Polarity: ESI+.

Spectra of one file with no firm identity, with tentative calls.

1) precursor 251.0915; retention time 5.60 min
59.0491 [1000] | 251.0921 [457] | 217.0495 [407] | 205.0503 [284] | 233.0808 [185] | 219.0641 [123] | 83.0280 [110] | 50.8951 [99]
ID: Ion C13H15O5+, likely [M+H]+ of C13H14O5; structure open.
Peak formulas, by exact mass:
  m/z 251.0921 precursor
  m/z 233.0808 C13H13O4+
  m/z 217.0495 C12H9O4+
  m/z 205.0503 C11H9O4+
  m/z 59.0491 C3H7O+

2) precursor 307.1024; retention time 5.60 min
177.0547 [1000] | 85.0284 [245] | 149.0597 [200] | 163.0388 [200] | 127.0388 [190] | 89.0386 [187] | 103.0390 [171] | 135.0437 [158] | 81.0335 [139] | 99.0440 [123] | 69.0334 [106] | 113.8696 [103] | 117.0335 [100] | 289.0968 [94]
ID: Tentative composition C12H19O9+.
Peak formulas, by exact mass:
  m/z 177.0547 C10H9O3+
  m/z 163.0388 C9H7O3+
  m/z 149.0597 C9H9O2+
  m/z 135.0437 C8H7O2+
  m/z 127.0388 C6H7O3+
  m/z 117.0335 C8H5O+
  m/z 103.0390 C4H7O3+
  m/z 99.0440 C5H7O2+
  m/z 89.0386 C7H5+
  m/z 85.0284 C4H5O2+
  m/z 81.0335 C5H5O+
  m/z 69.0334 C4H5O+

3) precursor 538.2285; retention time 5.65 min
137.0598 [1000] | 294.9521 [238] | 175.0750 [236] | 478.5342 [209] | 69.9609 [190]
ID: Ion C26H36NO11+, likely [M+NH4]+ of C26H32O11; structure open.
Peak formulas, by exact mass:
  m/z 175.0750 C11H11O2+
  m/z 137.0598 C8H9O2+
Ranked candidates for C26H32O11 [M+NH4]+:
  Symplocosin, COc1cc(C2OCC3C(c4ccc(OC5OC(CO)C(O)C(O)C5O)c(OC)c4)OCC23)ccc1O 0.25
  none of these 0.75

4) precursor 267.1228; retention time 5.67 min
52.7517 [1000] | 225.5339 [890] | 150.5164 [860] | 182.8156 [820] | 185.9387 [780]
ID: Ion formula C14H19O5+; adduct and structure open. Another ion of the same compound would help confirm this. Some main peaks are unassigned, so the spectrum may be mixed.

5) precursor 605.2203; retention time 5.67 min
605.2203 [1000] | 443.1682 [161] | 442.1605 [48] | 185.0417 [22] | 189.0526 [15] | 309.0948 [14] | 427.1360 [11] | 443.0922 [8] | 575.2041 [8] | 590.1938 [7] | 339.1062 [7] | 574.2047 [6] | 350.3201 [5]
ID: [M+Na]+ of C28H38O13; a weak lead is Tortoside B (Manglieside E), COc1cc(C2OCC(Cc3cc(OC)c(OC4OC(CO)C(O)C(O)C4O)c(OC)c3)C2CO)cc(OC)c1O or something close to it.
Peak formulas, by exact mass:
  m/z 605.2203 precursor
  m/z 443.1682 C22H28NaO8+
  m/z 442.1605 C22H27NaO8+•
  m/z 427.1360 C21H24NaO8+
  m/z 309.0948 C13H18NaO7+
  m/z 189.0526 C9H10NaO3+
  m/z 185.0417 C6H10NaO5+
Ranked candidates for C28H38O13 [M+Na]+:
  Tortoside B (Manglieside E), COc1cc(C2OCC(Cc3cc(OC)c(OC4OC(CO)C(O)C(O)C4O)c(OC)c3)C2CO)cc(OC)c1O 0.19
  5,5'-Dimethoxylariciresinol 4-O-glucoside, COc1cc(CC2COC(c3cc(OC)c(OC4OC(CO)C(O)C(O)C4O)c(OC)c3)C2CO)cc(OC)c1O 0.15
  COc1cc(C2CC(CO)C(Cc3cc(OC)c(OC4OC(CO)C(O)C(O)C4O)c(OC)c3)O2)cc(OC)c1O 0.07
  none of these 0.59

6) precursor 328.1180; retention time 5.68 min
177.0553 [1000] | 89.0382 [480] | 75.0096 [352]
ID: Ion C18H18NO5+, likely [M+H]+ of C18H17NO5; structure open.
Peak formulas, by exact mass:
  m/z 177.0553 C10H9O3+
  m/z 89.0382 C7H5+

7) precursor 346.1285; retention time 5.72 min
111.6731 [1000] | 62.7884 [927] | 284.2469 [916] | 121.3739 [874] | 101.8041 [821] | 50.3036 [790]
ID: Ion formula C18H20NO6+; adduct and structure open. A better scan would help confirm this. Some main peaks are unassigned, so the spectrum may be mixed.

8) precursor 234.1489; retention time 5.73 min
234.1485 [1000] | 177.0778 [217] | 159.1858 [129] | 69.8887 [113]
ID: Tentative composition C14H20NO2+.

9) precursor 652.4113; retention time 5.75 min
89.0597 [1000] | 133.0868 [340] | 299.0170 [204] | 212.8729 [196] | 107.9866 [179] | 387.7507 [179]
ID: [M+NH4]+ of C28H58O15, probably HO-PEG14-OH, OCCOCCOCCOCCOCCOCCOCCOCCOCCOCCOCCOCCOCCOCCO. Likely class: Organooxygen compounds.
Peak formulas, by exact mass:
  m/z 133.0868 C6H13O3+ (piece *CCOCCOCCO)
  m/z 89.0597 C4H9O2+ (piece *CCOCCO)
Ranked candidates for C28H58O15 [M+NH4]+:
  HO-PEG14-OH, OCCOCCOCCOCCOCCOCCOCCOCCOCCOCCOCCOCCOCCOCCO 0.76
  none of these 0.24

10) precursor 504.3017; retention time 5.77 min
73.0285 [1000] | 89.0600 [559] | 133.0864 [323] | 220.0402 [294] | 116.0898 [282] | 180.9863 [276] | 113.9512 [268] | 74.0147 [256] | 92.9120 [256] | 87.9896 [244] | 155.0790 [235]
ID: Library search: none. No formula scored well. Small ions: 89.0600 C4H9O2+, 73.0285 C3H5O2+. Commonly read as 89.0600 (polyethylene glycol unit), though other structures fit.

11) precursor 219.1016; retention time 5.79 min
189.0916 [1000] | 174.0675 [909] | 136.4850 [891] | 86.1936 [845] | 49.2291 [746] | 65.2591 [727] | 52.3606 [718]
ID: Ion formula C13H15O3+; adduct and structure open. Some main peaks are unassigned, so the spectrum may be mixed.

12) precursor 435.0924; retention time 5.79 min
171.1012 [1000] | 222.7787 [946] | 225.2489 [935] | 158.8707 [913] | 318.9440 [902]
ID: Ion formula C20H19O11+; adduct and structure open. Another ion of the same compound would help confirm this. Some main peaks are unassigned, so the spectrum may be mixed.

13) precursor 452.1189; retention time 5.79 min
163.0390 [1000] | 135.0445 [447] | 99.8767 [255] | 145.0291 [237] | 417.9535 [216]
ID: [M+NH4]+ of C20H18O11; best candidate, uncertain: Fukinolic acid, O=C(C=Cc1ccc(O)c(O)c1)OC(C(=O)O)C(O)(Cc1ccc(O)c(O)c1)C(=O)O.
Peak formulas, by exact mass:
  m/z 163.0390 C9H7O3+
  m/z 145.0291 C9H5O2+
  m/z 135.0445 C8H7O2+
Ranked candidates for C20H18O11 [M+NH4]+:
  Fukinolic acid, O=C(C=Cc1ccc(O)c(O)c1)OC(C(=O)O)C(O)(Cc1ccc(O)c(O)c1)C(=O)O 0.67
  none of these 0.33

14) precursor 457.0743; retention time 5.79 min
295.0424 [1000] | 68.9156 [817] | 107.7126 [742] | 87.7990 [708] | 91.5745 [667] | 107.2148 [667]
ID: Ion formula C20H18NaO11+; adduct and structure open. Another ion of the same compound would help confirm this. Some main peaks are unassigned, so the spectrum may be mixed.

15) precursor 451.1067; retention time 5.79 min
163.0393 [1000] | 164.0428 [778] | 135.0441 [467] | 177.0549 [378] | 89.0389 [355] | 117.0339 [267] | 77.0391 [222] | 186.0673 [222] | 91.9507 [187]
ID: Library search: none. Formula candidates: C22H19N4O5S+ (score 0.23, explains 84%). Small ions: 89.0389 C7H5+.
